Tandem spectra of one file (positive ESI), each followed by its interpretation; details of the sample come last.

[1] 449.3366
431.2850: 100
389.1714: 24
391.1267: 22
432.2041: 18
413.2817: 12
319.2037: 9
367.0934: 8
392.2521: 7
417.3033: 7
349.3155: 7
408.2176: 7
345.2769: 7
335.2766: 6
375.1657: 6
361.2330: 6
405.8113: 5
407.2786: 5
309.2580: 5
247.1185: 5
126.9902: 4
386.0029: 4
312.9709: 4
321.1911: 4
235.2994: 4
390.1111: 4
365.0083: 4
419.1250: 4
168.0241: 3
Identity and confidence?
Tentative composition C26H45N2O4+. This scan alone may not settle the call. Much of the strong signal is not assigned to this ion. Elutes at 33.0 min.

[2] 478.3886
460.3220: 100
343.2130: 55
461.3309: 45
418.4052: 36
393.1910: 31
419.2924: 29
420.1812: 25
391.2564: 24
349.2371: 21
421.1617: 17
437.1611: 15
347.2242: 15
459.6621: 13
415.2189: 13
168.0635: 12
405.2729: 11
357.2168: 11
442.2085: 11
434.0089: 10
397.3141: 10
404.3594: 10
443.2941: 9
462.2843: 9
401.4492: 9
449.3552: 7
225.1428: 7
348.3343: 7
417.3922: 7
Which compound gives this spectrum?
Tentative composition C29H52NO4+. Much of the strong signal is not assigned to this ion. Elutes at 33.5 min.

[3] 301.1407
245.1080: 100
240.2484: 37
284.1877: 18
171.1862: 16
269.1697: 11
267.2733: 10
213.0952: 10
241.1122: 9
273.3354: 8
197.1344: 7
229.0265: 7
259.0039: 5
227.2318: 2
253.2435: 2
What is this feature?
Tentative composition C16H22NaO4+. This scan alone may not settle the call. Much of the strong signal is not assigned to this ion. Elutes at 33.4 min.

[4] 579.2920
301.1410: 100 [C16H22NaO4+]
95.0853: 16 [C7H11+]
109.1011: 10 [C8H13+]
97.1012: 7 [C7H13+]
357.1472: 5 [C22H22NaO3+]
123.1168: 5 [C9H15+]
133.0854: 4
358.1461: 4
385.1761: 4
579.2878: 4 [C32H44NaO8+ precursor]
137.1333: 3
121.1018: 3
161.1008: 3
560.2915: 3
386.9374: 3
267.2745: 3
272.2445: 3
337.0949: 3
217.0458: 3
241.1655: 2
101.0609: 2
144.9739: 2
105.1238: 2
305.8935: 2
540.9598: 2
307.1508: 2
345.2220: 2
223.0888: 2
Which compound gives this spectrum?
Tentative composition C32H44NaO8+. Elutes at 33.1 min.

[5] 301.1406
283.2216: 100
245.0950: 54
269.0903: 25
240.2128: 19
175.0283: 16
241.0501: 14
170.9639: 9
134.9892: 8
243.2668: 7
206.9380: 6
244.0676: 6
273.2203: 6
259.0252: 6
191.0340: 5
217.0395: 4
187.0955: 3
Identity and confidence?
Tentative composition C16H22NaO4+. This scan alone may not settle the call. Much of the strong signal is not assigned to this ion. Elutes at 32.8 min.

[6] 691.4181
413.1970: 100 [C24H29O6+]
301.0724: 21
673.4987: 11
674.4294: 4
357.1332: 2
606.2506: 2
What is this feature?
Tentative composition C40H60NaO8+. This scan alone may not settle the call. Elutes at 33.2 min.

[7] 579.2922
301.1411: 100 [C16H22NaO4+]
95.0855: 15 [C7H11+]
109.1010: 10 [C8H13+]
358.1515: 5
357.1464: 5 [C22H22NaO3+]
385.1832: 4 [C17H30NaO8+ (loss of C15H14)]
123.1168: 4
197.0770: 3
97.1009: 3
530.8051: 3
310.3098: 3
256.9690: 3
371.1613: 3
99.1293: 3
391.4445: 2
126.8382: 2
433.6842: 2
111.1169: 2
495.7159: 2
97.9016: 2
275.8154: 2
380.3282: 2
537.0652: 2
324.1914: 2
268.3016: 2
Identity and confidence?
Tentative composition C32H44NaO8+. Elutes at 33.4 min.

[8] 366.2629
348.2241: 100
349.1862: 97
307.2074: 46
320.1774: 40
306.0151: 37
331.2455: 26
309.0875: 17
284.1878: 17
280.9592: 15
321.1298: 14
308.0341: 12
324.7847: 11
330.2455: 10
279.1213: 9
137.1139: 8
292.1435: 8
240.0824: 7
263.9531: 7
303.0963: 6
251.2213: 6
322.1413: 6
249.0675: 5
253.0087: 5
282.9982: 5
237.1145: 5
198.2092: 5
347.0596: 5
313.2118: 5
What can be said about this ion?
Tentative composition C21H36NO4+. This scan alone may not settle the call. Much of the strong signal is not assigned to this ion. Elutes at 33.1 min.

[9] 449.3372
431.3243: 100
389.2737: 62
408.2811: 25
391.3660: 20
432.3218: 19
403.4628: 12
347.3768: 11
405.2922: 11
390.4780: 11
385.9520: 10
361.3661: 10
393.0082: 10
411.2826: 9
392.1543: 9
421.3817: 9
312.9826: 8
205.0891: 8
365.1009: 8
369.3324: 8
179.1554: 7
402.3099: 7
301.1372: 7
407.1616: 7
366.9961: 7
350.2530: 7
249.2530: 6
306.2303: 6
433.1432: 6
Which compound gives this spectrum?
Tentative composition C26H45N2O4+. This scan alone may not settle the call. Much of the strong signal is not assigned to this ion. Elutes at 34.0 min.

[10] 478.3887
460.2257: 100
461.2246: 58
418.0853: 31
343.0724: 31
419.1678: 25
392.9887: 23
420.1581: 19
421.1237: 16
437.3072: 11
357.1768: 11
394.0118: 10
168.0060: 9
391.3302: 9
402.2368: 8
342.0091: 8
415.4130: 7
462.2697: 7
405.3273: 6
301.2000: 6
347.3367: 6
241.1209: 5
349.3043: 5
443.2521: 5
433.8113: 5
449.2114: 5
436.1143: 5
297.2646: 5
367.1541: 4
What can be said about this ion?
Tentative composition C29H52NO4+. Much of the strong signal is not assigned to this ion. Elutes at 34.0 min.

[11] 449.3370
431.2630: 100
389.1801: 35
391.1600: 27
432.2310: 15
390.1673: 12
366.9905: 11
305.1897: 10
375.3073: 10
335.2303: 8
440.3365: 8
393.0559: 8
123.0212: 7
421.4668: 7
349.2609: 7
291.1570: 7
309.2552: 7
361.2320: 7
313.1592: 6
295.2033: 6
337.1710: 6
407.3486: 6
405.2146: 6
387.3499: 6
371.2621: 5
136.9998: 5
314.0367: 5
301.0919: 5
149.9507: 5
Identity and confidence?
Tentative composition C26H45N2O4+. This scan alone may not settle the call. Much of the strong signal is not assigned to this ion. Elutes at 33.6 min.

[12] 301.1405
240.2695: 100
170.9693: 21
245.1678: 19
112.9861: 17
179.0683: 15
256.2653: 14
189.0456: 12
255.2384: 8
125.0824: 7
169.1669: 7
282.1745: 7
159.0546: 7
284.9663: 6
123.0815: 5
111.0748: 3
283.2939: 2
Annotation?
Tentative composition C16H22NaO4+. This scan alone may not settle the call. Much of the strong signal is not assigned to this ion. Elutes at 33.9 min.

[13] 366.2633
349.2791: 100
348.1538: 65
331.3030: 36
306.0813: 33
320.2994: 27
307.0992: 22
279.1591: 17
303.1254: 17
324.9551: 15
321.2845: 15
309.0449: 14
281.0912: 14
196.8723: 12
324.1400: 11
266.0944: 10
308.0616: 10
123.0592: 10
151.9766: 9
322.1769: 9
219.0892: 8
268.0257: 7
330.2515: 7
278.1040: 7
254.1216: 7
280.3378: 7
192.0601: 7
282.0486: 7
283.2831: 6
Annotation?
Tentative composition C21H36NO4+. Much of the strong signal is not assigned to this ion. Elutes at 33.7 min.

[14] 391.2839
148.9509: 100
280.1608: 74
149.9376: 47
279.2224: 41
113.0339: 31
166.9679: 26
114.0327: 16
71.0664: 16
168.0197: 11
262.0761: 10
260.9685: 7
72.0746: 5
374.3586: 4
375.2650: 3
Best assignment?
The ion is C24H39O4+. This scan alone may not settle the call. Much of the strong signal is not assigned to this ion. Elutes at 33.6 min.

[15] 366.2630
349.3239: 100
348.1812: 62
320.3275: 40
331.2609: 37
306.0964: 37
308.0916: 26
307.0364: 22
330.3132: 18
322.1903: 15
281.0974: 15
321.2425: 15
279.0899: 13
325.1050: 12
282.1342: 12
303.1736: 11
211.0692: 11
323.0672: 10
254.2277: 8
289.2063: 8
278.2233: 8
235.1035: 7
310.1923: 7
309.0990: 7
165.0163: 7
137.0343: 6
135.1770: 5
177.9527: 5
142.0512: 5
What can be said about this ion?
Tentative composition C21H36NO4+. Much of the strong signal is not assigned to this ion. Elutes at 32.8 min.

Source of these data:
Sample origin: Homo sapiens
Mass spectrometer: LTQ Velos ETD
This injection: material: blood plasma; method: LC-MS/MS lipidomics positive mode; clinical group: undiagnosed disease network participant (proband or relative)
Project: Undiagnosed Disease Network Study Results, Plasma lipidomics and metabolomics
